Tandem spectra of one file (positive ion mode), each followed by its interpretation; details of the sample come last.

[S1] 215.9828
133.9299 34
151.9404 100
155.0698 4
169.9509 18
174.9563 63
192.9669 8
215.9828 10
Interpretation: Reads as inorganic or metal-containing ion. RT = 12.2 min

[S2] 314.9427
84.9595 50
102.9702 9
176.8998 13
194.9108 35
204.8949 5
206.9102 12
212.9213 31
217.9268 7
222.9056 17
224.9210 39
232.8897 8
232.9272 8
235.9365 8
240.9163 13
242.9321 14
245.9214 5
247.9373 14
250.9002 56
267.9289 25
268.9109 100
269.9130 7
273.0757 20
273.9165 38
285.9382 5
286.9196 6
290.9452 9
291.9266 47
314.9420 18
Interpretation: Reads as inorganic or metal-containing ion. RT = 12.2 min

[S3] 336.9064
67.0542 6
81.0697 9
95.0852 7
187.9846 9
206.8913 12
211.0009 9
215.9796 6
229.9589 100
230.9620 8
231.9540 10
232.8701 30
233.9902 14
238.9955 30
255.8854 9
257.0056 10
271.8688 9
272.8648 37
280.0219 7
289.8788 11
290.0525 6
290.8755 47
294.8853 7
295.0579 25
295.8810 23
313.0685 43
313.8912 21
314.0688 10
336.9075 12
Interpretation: Reads as inorganic or metal-containing ion. RT = 12.1 min

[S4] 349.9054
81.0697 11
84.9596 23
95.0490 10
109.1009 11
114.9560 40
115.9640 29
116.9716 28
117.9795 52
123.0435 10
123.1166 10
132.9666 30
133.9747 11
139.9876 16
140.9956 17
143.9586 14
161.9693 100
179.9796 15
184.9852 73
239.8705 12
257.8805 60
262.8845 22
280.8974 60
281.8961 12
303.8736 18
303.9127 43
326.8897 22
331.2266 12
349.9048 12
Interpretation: Reads as inorganic or metal-containing ion. RT = 12.1 min

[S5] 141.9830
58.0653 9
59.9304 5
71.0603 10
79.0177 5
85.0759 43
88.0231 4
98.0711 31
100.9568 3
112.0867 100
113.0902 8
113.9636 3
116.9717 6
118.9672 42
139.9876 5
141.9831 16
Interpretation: Reads as inorganic or metal-containing ion. A better scan would help confirm this. RT = 12.2 min

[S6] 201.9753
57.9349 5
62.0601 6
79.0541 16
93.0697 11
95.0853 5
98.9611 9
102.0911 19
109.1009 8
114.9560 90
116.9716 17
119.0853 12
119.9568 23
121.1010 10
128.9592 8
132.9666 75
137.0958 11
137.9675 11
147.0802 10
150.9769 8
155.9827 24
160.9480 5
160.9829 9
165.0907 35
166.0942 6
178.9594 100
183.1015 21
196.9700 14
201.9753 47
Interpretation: Reads as inorganic or metal-containing ion. RT = 12.2 min

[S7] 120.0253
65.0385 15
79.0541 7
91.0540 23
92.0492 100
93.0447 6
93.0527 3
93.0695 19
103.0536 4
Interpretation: Unknown. RT = 12.1 min

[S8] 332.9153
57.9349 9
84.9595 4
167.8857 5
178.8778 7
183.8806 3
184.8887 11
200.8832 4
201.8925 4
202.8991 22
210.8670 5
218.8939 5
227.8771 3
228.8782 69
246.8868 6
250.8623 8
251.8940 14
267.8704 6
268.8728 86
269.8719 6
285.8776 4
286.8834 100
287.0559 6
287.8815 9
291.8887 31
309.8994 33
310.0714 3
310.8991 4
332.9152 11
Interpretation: Reads as inorganic or metal-containing ion. RT = 12.1 min

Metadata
Organism: Alternaria
Acquired on: Q Exactive
Study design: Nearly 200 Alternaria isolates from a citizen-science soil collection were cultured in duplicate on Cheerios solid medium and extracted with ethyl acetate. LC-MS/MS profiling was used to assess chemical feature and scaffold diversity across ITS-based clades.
Time: 3 weeks
Material: fungal culture extract
Extract: ethyl acetate
Method: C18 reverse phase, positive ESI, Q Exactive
Dataset: Chemical and Genetic Fungal Diversity
